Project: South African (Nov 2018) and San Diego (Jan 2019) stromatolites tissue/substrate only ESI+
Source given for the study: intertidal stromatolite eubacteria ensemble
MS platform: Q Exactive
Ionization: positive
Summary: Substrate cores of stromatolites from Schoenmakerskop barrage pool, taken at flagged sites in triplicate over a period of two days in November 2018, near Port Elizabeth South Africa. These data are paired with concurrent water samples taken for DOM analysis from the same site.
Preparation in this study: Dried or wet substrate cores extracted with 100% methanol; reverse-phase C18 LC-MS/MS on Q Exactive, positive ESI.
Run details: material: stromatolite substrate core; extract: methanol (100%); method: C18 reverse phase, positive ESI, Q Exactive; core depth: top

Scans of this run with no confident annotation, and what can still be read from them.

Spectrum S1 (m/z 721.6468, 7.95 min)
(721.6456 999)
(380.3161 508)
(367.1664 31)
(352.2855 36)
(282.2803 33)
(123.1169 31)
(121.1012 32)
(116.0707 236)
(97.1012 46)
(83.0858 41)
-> Candidate ion formulas, none certain: C44H85N2O5+ 0.19. Small ions: 123.1169 C9H15+, 121.1012 C9H13+, 116.0707 C5H10NO2+, 97.1012 C7H13+, 83.0858 C6H11+.

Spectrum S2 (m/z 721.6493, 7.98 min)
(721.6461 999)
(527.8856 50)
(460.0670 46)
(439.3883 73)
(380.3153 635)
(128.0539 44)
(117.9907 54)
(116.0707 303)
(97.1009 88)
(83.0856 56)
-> Small ions: 116.0707 C5H10NO2+, 97.1009 C7H13+, 83.0856 C6H11+.

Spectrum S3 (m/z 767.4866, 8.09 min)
(767.4890 436) = C47H68NaO7+ (precursor)
(589.4025 280) = C40H54NaO2+
(503.4127 81)
(237.1532 99)
(236.1495 247)
(201.0733 999) = C7H14NaO5+
(145.1015 159) = C11H13+
(119.0857 173) = C9H11+
(107.0853 87) = C8H11+
(93.0699 78) = C7H9+
-> C47H68NaO7+; most likely C47H68O7 as [M+Na]+. No structure assigned.

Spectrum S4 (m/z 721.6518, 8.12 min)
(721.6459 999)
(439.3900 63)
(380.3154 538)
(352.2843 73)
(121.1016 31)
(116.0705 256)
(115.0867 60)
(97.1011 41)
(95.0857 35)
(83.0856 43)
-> Small ions: 121.1016 C9H13+, 116.0705 C5H10NO2+, 115.0867 C5H11N2O+, 97.1011 C7H13+, 95.0857 C7H11+, 83.0856 C6H11+.

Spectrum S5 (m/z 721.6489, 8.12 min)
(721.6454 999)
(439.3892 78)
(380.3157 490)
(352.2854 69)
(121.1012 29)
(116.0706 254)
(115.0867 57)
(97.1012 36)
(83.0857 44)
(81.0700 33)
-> Small ions: 121.1012 C9H13+, 116.0706 C5H10NO2+, 115.0867 C5H11N2O+, 97.1012 C7H13+, 83.0857 C6H11+, 81.0700 C6H9+.

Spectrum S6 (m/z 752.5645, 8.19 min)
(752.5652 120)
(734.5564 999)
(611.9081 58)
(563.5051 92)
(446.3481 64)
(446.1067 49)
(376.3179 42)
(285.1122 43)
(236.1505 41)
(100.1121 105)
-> Candidate ion formulas, none certain: C43H78NO9+ 0.78. Top candidate: [M+H]+ of C43H77NO9. Under C43H78NO9+: main product ions: 734.5564 C43H76NO8+, 563.5051 C36H67O4+, 446.3481 C24H48NO6+, 285.1122 C17H17O4+, 100.1121 C6H14N+.

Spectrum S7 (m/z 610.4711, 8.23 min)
(575.4299 999) = C35H59O6+ (H2O + NH3 lost)
(325.2370 675) = C19H33O4+
(251.2007 454) = C16H27O2+
(223.2063 208) = C15H27O+
(155.1066 596) = C9H15O2+
(141.1273 231) = C9H17O+
(125.0959 455) = C8H13O+
(109.1009 203) = C8H13+
(95.0854 184) = C7H11+
(81.0700 234) = C6H9+
-> Best ion formula, uncertain: C35H64NO7+.

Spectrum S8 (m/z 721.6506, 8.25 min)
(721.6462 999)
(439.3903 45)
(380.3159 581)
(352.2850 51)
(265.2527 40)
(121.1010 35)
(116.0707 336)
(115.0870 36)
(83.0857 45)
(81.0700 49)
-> Small ions: 121.1010 C9H13+, 116.0707 C5H10NO2+, 115.0870 C5H11N2O+, 83.0857 C6H11+, 81.0700 C6H9+.

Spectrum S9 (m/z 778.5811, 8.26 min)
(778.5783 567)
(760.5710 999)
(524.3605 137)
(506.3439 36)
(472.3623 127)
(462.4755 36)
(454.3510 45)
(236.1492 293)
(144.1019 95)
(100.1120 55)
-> Neutral losses: H2O to 760.5710. Small ions: 144.1019 C7H14NO2+, 100.1120 C6H14N+.

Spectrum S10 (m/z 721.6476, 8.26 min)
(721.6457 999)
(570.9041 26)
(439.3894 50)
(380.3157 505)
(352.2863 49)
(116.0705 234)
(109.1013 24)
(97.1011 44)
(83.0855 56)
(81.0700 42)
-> Candidate ion formulas, none certain: C44H85N2O5+ 0.12. Small ions: 116.0705 C5H10NO2+, 97.1011 C7H13+, 83.0855 C6H11+, 81.0700 C6H9+.

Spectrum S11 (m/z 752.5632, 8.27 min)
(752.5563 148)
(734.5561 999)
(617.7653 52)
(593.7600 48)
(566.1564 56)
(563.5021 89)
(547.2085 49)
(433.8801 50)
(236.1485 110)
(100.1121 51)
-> Candidate ion formulas, none certain: C41H79NNaO9+ 0.55. Top candidate: [M+Na]+ of C41H79NO9. Under C41H79NNaO9+: assigned ions: 734.5561 C41H77NNaO8+, 236.1485 C10H22NO5+, 100.1121 C6H14N+.

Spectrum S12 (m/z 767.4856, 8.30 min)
(589.4001 333) = C40H54NaO2+
(236.1497 219)
(201.0731 999) = C7H14NaO5+
(145.1011 72) = C11H13+
(144.1015 66)
(133.1009 83) = C10H13+
(119.0855 92) = C9H11+
(107.0854 82) = C8H11+
(105.0697 75) = C8H9+
(93.0698 89) = C7H9+
-> C47H68NaO7+; most likely C47H68O7 as [M+Na]+. No structure assigned.

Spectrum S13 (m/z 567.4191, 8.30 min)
(159.1164 430) = C12H15+
(157.1012 417) = C12H13+
(145.1010 749) = C11H13+
(133.1009 641) = C10H13+
(121.1014 309) = C9H13+
(119.0854 999) = C9H11+
(107.0856 404) = C8H11+
(105.0699 567) = C8H9+
(93.0698 693) = C7H9+
(81.0701 356) = C6H9+
-> C40H55O2+; most likely C40H54O2 as [M+H]+. No structure assigned.
Structure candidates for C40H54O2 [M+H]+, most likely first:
Diatoxanthin, CC(C#CC1=C(C)CC(O)CC1(C)C)=CC=CC(C)=CC=CC=C(C)C=CC=C(C)C=CC1=C(C)CC(O)CC1(C)C: 11%
none of these: 89%

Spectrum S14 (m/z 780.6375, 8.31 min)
(780.6342 999) = C46H86NO8+ (precursor)
(762.5779 180)
(516.3890 509) = C28H54NO7+
(498.3787 289) = C28H52NO6+
(454.3880 87) = C27H52NO4+
(252.1441 850) = C10H22NO6+
(236.1485 88) = C10H22NO5+
(118.0866 241) = C5H12NO2+
(104.1065 56) = C5H14NO+
(81.0701 54) = C6H9+
-> Best ion formula, uncertain: C46H86NO8+.

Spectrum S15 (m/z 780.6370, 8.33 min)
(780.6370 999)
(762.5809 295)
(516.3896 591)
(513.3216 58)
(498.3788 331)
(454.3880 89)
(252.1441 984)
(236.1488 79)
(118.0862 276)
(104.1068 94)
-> Small ions: 118.0862 C5H12NO2+, 104.1068 C5H14NO+.

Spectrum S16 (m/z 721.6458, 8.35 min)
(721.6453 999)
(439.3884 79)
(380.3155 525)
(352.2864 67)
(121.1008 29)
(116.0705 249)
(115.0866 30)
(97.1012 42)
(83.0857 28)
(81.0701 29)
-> Candidate ion formulas, none certain: C44H85N2O5+ 0.39. Small ions: 121.1008 C9H13+, 116.0705 C5H10NO2+, 115.0866 C5H11N2O+, 97.1012 C7H13+, 83.0857 C6H11+, 81.0701 C6H9+.

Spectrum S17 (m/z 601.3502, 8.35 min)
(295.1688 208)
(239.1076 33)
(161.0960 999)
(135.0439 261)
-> Candidate ion formulas, none certain: C31H54O9P+ 0.60; C38H49O6+ 0.11. Top candidate: [M+H]+ of C31H53O9P. Under C31H54O9P+: fragments: 295.1688 C20H23O2+, 161.0960 C11H13O+, 135.0439 C8H7O2+.

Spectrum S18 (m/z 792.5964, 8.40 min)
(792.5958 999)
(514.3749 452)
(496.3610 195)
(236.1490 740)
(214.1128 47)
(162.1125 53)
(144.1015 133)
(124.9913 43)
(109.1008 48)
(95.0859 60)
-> Small ions: 162.1125 C7H16NO3+, 109.1008 C8H13+, 95.0859 C7H11+.

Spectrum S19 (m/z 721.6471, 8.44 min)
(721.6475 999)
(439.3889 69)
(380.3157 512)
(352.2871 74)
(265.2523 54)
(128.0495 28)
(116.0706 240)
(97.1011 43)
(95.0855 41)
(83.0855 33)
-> Candidate ion formulas, none certain: C44H85N2O5+ 0.11. Small ions: 128.0495 C9H6N+, 116.0706 C5H10NO2+, 97.1011 C7H13+, 95.0855 C7H11+, 83.0855 C6H11+.

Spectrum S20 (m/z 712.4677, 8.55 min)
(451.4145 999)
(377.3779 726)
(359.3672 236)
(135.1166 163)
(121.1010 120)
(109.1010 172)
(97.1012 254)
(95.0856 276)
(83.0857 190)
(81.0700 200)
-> Candidate ion formulas, none certain: C44H62N3O5+ 0.10. Small ions: 135.1166 C10H15+, 121.1010 C9H13+, 109.1010 C8H13+, 97.1012 C7H13+, 95.0856 C7H11+, 83.0857 C6H11+, 81.0700 C6H9+.

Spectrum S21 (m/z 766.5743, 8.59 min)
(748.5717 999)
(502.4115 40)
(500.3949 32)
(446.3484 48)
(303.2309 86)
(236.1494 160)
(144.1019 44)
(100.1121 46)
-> Best ion formula, uncertain: C44H81NO7P+. This ion alone may not settle the call.

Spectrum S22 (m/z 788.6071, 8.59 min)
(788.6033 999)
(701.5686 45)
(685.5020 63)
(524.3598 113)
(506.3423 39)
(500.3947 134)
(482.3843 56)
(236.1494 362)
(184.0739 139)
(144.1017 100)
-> Best ion formula, uncertain: C44H85NO8P+. What was isolated is the M+2 isotope of that ion.

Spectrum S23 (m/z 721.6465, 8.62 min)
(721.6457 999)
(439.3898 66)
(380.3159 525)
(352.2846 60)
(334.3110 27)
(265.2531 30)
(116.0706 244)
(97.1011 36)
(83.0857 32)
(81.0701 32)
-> Candidate ion formulas, none certain: C44H85N2O5+ 0.38. Small ions: 116.0706 C5H10NO2+, 97.1011 C7H13+, 83.0857 C6H11+, 81.0701 C6H9+.

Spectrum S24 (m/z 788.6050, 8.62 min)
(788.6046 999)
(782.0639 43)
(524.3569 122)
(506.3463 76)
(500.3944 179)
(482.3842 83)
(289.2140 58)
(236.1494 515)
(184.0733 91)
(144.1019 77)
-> Best ion formula, uncertain: C44H85NO8P+. What was isolated is the M+2 isotope of that ion.

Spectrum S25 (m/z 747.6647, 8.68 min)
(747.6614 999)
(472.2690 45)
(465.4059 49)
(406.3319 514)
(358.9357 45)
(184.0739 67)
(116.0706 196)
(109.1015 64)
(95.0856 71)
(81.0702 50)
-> Small ions: 116.0706 C5H10NO2+, 109.1015 C8H13+, 95.0856 C7H11+, 81.0702 C6H9+.

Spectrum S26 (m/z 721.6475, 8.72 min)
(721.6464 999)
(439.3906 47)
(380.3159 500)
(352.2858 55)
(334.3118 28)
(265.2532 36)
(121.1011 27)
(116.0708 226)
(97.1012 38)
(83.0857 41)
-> Candidate ion formulas, none certain: C44H85N2O5+ 0.09. Small ions: 121.1011 C9H13+, 116.0708 C5H10NO2+, 97.1012 C7H13+, 83.0857 C6H11+.

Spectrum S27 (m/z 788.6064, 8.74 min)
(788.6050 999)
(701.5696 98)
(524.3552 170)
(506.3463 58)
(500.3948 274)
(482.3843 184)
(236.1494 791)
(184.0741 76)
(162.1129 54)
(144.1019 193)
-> Best ion formula, uncertain: C44H85NO8P+. What was isolated is the M+2 isotope of that ion.

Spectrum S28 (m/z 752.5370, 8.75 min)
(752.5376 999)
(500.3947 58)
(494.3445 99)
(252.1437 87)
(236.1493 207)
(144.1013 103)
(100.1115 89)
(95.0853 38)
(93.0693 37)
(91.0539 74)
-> Small ions: 100.1115 C6H14N+, 95.0853 C7H11+, 93.0693 C7H9+, 91.0539 C7H7+. Often a marker: 91.0539 (benzyl or tropylium); isomers are possible.

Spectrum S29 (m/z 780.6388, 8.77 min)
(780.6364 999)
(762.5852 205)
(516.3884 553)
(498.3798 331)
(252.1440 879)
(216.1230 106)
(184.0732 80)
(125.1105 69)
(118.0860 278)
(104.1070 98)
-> Small ions: 118.0860 C5H12NO2+, 104.1070 C5H14NO+.

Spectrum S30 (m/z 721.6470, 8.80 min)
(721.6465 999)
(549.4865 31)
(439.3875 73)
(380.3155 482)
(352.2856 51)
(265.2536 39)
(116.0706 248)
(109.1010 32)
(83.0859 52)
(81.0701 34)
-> Candidate ion formulas, none certain: C44H85N2O5+ 0.15. Small ions: 116.0706 C5H10NO2+, 109.1010 C8H13+, 83.0859 C6H11+, 81.0701 C6H9+.

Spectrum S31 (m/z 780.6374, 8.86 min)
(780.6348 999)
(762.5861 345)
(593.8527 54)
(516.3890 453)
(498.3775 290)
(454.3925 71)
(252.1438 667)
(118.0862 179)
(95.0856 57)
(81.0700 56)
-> Small ions: 118.0862 C5H12NO2+, 95.0856 C7H11+, 81.0700 C6H9+.

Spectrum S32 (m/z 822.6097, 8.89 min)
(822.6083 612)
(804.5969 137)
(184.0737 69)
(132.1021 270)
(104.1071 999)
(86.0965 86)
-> Neutral losses: H2O to 804.5969. Small ions: 132.1021 C6H14NO2+, 104.1071 C5H14NO+, 86.0965 C5H12N+. Often a marker: 104.1071 (choline); isomers are possible.

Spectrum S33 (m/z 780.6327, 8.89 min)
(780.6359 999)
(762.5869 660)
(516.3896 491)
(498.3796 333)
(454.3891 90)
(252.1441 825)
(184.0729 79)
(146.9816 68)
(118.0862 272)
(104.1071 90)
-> Small ions: 118.0862 C5H12NO2+, 104.1071 C5H14NO+.

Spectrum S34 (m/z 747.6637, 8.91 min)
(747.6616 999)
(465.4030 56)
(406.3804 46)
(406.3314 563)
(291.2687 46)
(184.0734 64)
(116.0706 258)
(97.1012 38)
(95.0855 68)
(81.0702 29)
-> Small ions: 116.0706 C5H10NO2+, 97.1012 C7H13+, 95.0855 C7H11+, 81.0702 C6H9+.
